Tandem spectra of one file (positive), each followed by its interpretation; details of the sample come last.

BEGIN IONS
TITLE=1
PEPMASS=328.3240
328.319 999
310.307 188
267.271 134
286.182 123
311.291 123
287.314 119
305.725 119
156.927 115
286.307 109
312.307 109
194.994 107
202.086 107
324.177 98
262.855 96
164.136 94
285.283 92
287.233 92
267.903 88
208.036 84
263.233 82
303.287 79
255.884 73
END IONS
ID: Best ion formula, uncertain: C20H42NO2+. Retention time: 717 s.

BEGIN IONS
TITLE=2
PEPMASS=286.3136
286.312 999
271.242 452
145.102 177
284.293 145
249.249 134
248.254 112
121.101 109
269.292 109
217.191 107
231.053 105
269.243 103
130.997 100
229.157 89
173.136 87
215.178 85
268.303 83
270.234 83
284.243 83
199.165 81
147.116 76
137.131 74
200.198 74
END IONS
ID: Best ion formula, uncertain: C18H40NO+. This scan alone may not settle the call. Retention time: 752 s.

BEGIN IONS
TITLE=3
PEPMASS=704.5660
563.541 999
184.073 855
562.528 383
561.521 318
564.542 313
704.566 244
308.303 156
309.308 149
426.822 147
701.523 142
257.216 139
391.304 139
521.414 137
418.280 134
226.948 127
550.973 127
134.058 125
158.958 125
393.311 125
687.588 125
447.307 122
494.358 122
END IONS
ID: Best ion formula, uncertain: C39H79NO7P+. This scan alone may not settle the call. Retention time: 756 s.
Peak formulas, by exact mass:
134.058 C8H8NO+
393.311 C21H46O4P+
494.358 C25H53NO6P+
562.528 C33H73NO3P+
563.541 C37H71O3+

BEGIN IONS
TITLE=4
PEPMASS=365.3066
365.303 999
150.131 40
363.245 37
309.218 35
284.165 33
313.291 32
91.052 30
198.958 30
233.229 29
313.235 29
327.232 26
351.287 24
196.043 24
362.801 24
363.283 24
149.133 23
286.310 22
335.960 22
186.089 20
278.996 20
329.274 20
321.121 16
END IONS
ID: Ion formula C21H42NaO3+; adduct and structure open. Another ion of the same compound would help confirm this. Retention time: 742 s.

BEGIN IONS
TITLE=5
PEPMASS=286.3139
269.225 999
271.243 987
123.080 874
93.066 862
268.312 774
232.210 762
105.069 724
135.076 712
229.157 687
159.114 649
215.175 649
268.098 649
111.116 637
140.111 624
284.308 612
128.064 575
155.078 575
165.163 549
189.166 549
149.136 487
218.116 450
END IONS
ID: Best ion formula, uncertain: C18H40NO+. This scan alone may not settle the call. Retention time: 753 s.

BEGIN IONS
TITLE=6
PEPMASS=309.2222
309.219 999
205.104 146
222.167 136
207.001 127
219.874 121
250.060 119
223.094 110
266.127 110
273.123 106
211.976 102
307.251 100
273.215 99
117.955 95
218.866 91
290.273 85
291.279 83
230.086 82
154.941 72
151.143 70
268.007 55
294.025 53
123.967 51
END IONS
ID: Best ion formula, uncertain: C20H30NaO+. Another ion of the same compound would help confirm this. Retention time: 707 s.

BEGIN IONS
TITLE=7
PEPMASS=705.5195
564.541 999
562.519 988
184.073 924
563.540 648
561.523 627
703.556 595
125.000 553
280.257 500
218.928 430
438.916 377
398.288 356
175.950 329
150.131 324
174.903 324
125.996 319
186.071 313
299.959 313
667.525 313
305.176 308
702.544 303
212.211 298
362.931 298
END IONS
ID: Best ion formula, uncertain: C37H74N2O8P+. Retention time: 758 s.

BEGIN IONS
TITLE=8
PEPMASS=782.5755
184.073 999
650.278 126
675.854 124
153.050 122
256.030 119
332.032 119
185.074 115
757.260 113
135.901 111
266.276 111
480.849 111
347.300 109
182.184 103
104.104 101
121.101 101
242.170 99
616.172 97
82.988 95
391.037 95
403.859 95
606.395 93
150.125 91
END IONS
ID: Best ion formula, uncertain: C42H82NNaO8P+. Another ion of the same compound would help confirm this. Retention time: 735 s.

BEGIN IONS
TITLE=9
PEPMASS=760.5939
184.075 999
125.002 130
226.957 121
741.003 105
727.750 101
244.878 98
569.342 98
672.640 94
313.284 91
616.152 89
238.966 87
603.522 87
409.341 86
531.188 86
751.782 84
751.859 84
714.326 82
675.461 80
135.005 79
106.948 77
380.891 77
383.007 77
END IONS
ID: Likely the lipid PC 34:1 (C42H82NO8P, [M+H]+). Retention time: 725 s.

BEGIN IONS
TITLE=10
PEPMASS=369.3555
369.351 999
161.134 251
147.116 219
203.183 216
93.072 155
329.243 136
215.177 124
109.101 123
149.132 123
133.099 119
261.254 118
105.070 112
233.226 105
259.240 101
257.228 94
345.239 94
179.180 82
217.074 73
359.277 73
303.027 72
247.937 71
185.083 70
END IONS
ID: Best ion formula, uncertain: C27H45+. This scan alone may not settle the call. Retention time: 724 s.

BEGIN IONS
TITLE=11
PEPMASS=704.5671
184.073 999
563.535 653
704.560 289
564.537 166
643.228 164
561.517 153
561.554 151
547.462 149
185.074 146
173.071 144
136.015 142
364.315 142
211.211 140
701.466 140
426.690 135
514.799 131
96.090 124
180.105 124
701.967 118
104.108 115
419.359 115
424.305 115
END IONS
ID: A weak lead: PC O-31:1, C39H78NO7P, [M+H]+. This scan alone may not settle the call. Retention time: 749 s.
Peak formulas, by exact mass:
104.108 C5H14NO+
136.015 C3H7NO3P+
184.073 C5H15NO4P+
563.535 C37H71O3+
704.560 C39H79NO7P+ (precursor)

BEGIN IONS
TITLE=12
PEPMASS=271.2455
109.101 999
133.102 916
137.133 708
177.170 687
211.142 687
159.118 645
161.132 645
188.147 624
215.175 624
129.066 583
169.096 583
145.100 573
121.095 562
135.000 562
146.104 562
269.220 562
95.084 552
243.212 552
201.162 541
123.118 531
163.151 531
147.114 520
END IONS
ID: Best ion formula, uncertain: C20H31+. This scan alone may not settle the call. Retention time: 751 s.

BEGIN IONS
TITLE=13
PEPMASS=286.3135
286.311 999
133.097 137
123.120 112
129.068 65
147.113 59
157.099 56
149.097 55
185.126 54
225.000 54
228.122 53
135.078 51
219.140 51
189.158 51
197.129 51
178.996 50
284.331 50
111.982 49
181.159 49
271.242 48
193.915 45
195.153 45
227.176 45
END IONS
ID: Best ion formula, uncertain: C18H40NO+. This scan alone may not settle the call. Retention time: 716 s.

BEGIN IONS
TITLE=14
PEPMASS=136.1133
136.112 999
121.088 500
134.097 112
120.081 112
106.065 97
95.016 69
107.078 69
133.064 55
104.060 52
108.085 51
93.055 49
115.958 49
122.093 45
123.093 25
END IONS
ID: Ion formula C9H14N+; adduct and structure open. This scan alone may not settle the call. Retention time: 715 s.
Peak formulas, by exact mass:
106.065 C7H8N+
120.081 C8H10N+
136.112 C9H14N+ (precursor)

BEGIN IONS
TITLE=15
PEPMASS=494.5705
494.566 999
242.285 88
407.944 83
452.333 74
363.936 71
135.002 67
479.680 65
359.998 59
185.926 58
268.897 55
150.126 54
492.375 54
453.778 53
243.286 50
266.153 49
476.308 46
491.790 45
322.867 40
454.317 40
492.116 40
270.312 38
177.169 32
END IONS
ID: Best ion formula, uncertain: C34H72N+. This scan alone may not settle the call. Retention time: 737 s.

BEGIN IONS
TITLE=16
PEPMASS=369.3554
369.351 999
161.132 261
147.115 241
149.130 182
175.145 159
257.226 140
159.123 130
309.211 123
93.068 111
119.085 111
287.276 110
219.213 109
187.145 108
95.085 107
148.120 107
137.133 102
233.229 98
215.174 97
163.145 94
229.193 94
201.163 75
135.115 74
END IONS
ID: Tentatively Cholesterol, CC(C)CCCC(C)C1CCC2C3CC=C4CC(O)CCC4(C)C3CCC12C or a related isomer (C27H46O, [M+H-H2O]+). Retention time: 725 s.

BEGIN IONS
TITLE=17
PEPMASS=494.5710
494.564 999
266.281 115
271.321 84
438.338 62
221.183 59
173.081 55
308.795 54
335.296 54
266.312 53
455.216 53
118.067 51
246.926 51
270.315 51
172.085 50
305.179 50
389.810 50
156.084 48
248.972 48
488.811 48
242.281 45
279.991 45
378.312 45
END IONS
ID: Best ion formula, uncertain: C34H72N+. This scan alone may not settle the call. Retention time: 738 s.

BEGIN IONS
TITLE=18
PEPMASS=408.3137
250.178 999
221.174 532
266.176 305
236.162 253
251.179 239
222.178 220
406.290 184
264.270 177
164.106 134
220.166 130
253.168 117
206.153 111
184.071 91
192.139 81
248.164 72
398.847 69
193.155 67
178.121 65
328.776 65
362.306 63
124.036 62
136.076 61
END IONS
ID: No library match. Ranked ion formulas (unconfirmed): C24H42NO4+, score 0.81. If right, neutral C24H41NO4, [M+H]+. If C24H42NO4+: fragment formulas: 362.306 C23H40NO2+, 266.176 C15H24NO3+, 264.270 C18H34N+, 250.178 C15H24NO2+, 248.164 C15H22NO2+, 236.162 C14H22NO2+, 221.174 C11H25O4+, 206.153 C13H20NO+, 192.139 C12H18NO+, 178.121 C11H16NO+, 164.106 C10H14NO+, 136.076 C8H10NO+. Retention time: 737 s.

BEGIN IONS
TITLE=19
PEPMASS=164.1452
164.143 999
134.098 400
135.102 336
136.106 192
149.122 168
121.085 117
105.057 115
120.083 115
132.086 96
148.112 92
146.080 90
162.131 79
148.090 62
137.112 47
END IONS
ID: Ion formula C11H18N+; adduct and structure open. This scan alone may not settle the call. Retention time: 751 s.

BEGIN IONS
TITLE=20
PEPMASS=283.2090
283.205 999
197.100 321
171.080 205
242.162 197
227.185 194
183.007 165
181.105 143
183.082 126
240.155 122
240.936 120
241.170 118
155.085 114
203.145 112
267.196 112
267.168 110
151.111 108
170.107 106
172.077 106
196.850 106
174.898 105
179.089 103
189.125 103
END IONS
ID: Best ion formula, uncertain: C20H27O+. This scan alone may not settle the call. Some main peaks are unassigned, so the spectrum may be mixed. Retention time: 686 s.

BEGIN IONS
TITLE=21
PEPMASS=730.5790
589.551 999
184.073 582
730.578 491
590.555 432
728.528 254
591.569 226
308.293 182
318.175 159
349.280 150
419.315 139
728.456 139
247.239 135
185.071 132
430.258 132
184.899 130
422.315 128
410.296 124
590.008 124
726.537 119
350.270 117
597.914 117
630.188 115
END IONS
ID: Best ion formula, uncertain: C41H81NO7P+. Likely class: Glycerophospholipids. Retention time: 757 s.
Peak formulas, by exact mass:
184.073 C5H15NO4P+
247.239 C18H31+
308.293 C20H38NO+
350.270 C21H36NO3+
589.551 C39H73O3+
591.569 C39H75O3+
730.578 C41H81NO7P+ (precursor)

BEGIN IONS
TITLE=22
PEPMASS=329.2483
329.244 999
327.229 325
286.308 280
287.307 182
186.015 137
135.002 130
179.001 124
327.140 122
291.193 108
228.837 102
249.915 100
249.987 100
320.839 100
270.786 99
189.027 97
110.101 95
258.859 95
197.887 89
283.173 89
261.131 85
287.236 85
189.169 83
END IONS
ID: Ion formula C22H33O2+; adduct and structure open. This scan alone may not settle the call. Some main peaks are unassigned, so the spectrum may be mixed. Retention time: 685 s.

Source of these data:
Organism: Actinomyces meyeri
Acquired on: maXis
Material: biofilm extract
Project: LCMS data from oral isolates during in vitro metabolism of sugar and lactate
